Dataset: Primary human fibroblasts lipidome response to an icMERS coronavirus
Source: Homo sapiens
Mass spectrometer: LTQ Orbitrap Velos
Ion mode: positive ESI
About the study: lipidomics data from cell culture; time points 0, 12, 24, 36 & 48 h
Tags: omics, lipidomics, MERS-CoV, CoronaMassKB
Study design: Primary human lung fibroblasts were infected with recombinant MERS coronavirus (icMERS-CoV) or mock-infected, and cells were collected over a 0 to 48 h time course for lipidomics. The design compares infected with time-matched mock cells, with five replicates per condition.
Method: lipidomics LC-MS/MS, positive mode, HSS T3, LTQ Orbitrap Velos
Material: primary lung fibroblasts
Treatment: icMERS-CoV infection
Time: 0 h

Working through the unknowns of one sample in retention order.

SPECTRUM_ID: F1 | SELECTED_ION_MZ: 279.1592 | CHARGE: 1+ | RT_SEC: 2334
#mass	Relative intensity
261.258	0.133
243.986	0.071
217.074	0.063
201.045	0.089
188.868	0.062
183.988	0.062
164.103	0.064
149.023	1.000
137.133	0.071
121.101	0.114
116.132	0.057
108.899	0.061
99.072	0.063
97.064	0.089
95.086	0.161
Likely formula C16H22O4 ([M+H]+, ion C16H23O4+). Class: Benzene and substituted derivatives.
Fragment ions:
- 95.086: C7H11+
- 97.064: C6H9O+
- 121.101: C9H13+
- 137.133: C10H17+
- 149.023: C8H5O3+
Possible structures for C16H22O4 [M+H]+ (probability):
- 0.19 Dibutyl phthalate, CCCCOC(=O)c1ccccc1C(=O)OCCCC
- 0.03 Octyl hydrogen phthalate, CCCCCCCCOC(=O)c1ccccc1C(=O)O
- 0.03 Diisobutyl phthalate, CC(C)COC(=O)c1ccccc1C(=O)OCC(C)C
- 0.75 something else

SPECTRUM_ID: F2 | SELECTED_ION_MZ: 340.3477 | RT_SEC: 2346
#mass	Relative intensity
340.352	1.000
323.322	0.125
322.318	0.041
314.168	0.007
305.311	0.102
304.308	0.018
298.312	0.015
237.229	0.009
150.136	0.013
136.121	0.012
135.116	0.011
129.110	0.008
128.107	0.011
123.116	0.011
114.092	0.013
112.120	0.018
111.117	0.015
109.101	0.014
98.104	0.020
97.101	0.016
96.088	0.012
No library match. No confident formula. Neutral losses: NH3 to 323.322, H2O + NH3 to 305.311. Small ions: 128.107 C7H14NO+, 123.116 C9H15+, 114.092 C6H12NO+, 111.117 C8H15+, 109.101 C8H13+, 97.101 C7H13+.

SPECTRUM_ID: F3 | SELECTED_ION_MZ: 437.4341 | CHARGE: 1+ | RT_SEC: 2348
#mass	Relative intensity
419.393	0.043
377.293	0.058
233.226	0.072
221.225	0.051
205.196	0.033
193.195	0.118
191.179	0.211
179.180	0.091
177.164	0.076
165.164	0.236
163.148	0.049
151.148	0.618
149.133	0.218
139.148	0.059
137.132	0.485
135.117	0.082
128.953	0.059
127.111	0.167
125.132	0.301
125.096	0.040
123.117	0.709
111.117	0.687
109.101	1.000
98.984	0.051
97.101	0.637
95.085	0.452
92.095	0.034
Likely formula C29H56O2 ([M+H]+, ion C29H57O2+).
Fragment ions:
- 95.085: C7H11+
- 97.101: C7H13+
- 109.101: C8H13+
- 111.117: C8H15+
- 123.117: C9H15+
- 125.132: C9H17+
- 127.111: C8H15O+
- 135.117: C10H15+
- 137.132: C10H17+
- 139.148: C10H19+
- 149.133: C11H17+
- 151.148: C11H19+
- 163.148: C12H19+
- 165.164: C12H21+
- 177.164: C13H21+
- 179.180: C13H23+
- 191.179: C14H23+
- 193.195: C14H25+
- 233.226: C17H29+

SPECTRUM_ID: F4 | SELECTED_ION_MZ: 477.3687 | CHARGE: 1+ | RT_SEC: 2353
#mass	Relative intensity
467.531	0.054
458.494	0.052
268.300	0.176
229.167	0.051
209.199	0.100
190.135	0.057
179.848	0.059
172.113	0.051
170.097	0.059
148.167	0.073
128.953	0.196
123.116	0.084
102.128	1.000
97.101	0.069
Ion formula probably C28H49N2O4+. Another ion of the same compound would help confirm this.
Fragment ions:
- 97.101: C7H13+
- 102.128: C6H16N+
- 170.097: C12H12N+
- 172.113: C12H14N+
- 268.300: C18H38N+

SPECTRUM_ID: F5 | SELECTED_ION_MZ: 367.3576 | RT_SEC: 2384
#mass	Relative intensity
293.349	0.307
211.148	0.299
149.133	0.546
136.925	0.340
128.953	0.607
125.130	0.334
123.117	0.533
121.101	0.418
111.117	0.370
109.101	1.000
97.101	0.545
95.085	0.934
Tentatively the lipid FA 24:1 (C24H46O2, [M+H]+).
Fragment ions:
- 95.085: C7H11+
- 97.101: C7H13+
- 109.101: C8H13+
- 111.117: C8H15+
- 121.101: C9H13+
- 123.117: C9H15+
- 149.133: C11H17+

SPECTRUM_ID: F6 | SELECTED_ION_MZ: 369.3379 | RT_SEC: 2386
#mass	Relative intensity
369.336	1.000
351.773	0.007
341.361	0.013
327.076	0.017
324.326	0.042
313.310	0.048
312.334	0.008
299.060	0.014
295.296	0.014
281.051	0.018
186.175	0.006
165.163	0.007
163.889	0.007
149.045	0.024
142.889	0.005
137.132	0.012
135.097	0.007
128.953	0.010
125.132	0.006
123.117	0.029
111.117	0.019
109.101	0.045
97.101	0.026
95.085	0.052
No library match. No confident formula. Small ions: 165.163 C12H21+, 137.132 C10H17+, 125.132 C9H17+, 123.117 C9H15+, 111.117 C8H15+, 109.101 C8H13+, 97.101 C7H13+, 95.085 C7H11+.

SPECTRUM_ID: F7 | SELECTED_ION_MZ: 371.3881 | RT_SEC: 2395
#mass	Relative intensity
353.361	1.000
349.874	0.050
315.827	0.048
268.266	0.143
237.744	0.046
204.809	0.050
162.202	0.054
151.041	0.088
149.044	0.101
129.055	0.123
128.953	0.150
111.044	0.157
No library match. No confident formula. Small ions: 149.044 C5H9O5+, 129.055 C6H9O3+, 111.044 C6H7O2+.

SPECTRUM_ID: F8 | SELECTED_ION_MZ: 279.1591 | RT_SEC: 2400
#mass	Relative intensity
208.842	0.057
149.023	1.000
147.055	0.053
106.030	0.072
Likely formula C16H22O4 ([M+H]+, ion C16H23O4+). Class: Benzene and substituted derivatives.
Fragment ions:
- 149.023: C8H5O3+
Possible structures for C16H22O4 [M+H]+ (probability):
- 0.30 Diisobutyl phthalate, CC(C)COC(=O)c1ccccc1C(=O)OCC(C)C
- 0.08 Dibutyl phthalate, CCCCOC(=O)c1ccccc1C(=O)OCCCC
- 0.07 Octyl hydrogen phthalate, CCCCCCCCOC(=O)c1ccccc1C(=O)O
- 0.55 something else

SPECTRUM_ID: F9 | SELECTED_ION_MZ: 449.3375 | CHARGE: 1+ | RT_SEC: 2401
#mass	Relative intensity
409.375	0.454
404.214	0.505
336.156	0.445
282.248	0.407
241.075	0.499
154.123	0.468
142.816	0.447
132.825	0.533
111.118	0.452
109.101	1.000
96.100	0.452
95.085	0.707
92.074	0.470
Ion formula probably C26H45N2O4+. A better scan would help confirm this.

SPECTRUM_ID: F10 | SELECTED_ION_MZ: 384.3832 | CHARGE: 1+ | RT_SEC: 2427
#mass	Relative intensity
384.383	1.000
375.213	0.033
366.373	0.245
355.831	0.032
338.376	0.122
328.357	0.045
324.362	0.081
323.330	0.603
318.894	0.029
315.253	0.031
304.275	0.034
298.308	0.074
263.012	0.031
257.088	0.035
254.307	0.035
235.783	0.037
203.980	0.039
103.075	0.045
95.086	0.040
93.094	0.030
Ion formula probably C24H50NO2+. A better scan would help confirm this.
Fragment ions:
- 95.086: C7H11+
- 103.075: C5H11O2+
- 323.330: C22H43O+ (C2H7NO lost)
- 324.362: C22H46N+ (C2H4O2 lost)
- 328.357: C21H46NO+ (C3H4O lost)
- 366.373: C24H48NO+ (H2O lost)
- 384.383: C24H50NO2+ (precursor)

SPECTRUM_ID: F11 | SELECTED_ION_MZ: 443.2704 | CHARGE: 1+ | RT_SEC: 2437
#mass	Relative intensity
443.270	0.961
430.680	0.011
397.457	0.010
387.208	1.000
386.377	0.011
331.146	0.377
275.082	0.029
Ion formula probably C27H40O3P+. Class: Benzene and substituted derivatives.
Fragment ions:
- 331.146: C19H24O3P+
- 387.208: C23H32O3P+ (C4H8 lost)
- 443.270: C27H40O3P+ (precursor)

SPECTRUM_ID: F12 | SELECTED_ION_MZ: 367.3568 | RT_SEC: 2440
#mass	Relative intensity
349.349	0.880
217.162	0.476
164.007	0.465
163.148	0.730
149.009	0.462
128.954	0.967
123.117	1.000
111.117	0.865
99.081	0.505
The ion is C24H47O2+.

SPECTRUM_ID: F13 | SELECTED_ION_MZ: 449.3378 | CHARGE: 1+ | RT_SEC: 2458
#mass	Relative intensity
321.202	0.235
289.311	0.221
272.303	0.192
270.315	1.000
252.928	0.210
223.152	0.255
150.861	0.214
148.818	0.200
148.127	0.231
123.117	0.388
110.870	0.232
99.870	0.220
Ion formula probably C26H45N2O4+. A better scan would help confirm this.

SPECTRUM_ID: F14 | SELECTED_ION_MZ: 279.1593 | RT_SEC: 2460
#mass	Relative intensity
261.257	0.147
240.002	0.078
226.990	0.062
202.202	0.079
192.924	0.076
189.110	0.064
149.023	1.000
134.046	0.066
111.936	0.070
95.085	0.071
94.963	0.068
Likely formula C16H22O4 ([M+H]+, ion C16H23O4+). Class: Benzene and substituted derivatives.
Fragment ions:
- 95.085: C7H11+
- 149.023: C8H5O3+
Possible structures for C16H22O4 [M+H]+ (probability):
- 0.30 Dibutyl phthalate, CCCCOC(=O)c1ccccc1C(=O)OCCCC
- 0.03 Diisobutyl phthalate, CC(C)COC(=O)c1ccccc1C(=O)OCC(C)C
- 0.67 something else

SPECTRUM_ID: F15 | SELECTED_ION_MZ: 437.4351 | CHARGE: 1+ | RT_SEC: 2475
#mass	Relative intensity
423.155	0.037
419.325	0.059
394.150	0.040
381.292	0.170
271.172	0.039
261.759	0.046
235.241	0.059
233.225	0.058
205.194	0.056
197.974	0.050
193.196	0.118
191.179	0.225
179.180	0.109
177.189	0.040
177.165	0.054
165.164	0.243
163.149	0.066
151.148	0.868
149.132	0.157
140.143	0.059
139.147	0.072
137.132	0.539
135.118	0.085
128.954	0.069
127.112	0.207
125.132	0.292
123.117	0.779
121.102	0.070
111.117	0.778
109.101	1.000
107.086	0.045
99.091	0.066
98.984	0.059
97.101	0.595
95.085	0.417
Likely formula C29H56O2 ([M+H]+, ion C29H57O2+).
Fragment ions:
- 95.085: C7H11+
- 97.101: C7H13+
- 107.086: C8H11+
- 109.101: C8H13+
- 111.117: C8H15+
- 121.102: C9H13+
- 123.117: C9H15+
- 125.132: C9H17+
- 127.112: C8H15O+
- 135.118: C10H15+
- 137.132: C10H17+
- 139.147: C10H19+
- 149.132: C11H17+
- 151.148: C11H19+
- 163.149: C12H19+
- 165.164: C12H21+
- 179.180: C13H23+
- 191.179: C14H23+

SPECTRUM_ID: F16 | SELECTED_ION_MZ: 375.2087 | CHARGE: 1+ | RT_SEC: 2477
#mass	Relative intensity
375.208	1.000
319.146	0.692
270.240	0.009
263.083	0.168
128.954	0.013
Ion formula probably C22H32O3P+. Class: Benzene and substituted derivatives.
Fragment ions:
- 263.083: C14H16O3P+
- 319.146: C18H24O3P+ (C4H8 lost)
- 375.208: C22H32O3P+ (precursor)
Possible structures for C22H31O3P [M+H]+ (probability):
- 0.07 bis(2-tert-butyl-4-methylphenyl) hydrogen phosphite, Cc1ccc(OP(O)Oc2ccc(C)cc2C(C)(C)C)c(C(C)(C)C)c1
- 0.05 bis(4-tert-butyl-2-methylphenyl) hydrogen phosphite, Cc1cc(C(C)(C)C)ccc1OP(O)Oc1ccc(C(C)(C)C)cc1C
- 0.88 something else
